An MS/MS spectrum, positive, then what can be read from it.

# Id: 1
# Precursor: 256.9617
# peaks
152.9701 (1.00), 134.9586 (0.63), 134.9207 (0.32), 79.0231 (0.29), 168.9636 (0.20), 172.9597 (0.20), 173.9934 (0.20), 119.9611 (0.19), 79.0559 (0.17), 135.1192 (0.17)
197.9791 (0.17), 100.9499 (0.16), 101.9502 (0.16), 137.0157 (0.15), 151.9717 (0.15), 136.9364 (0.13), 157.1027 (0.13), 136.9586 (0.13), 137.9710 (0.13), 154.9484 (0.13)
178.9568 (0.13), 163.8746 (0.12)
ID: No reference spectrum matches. Formula: undetermined. It comes off at 6.8 min.

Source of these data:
Instrument: maXis
Sample: method: aqueous extract; run type: pooled QC
Dataset: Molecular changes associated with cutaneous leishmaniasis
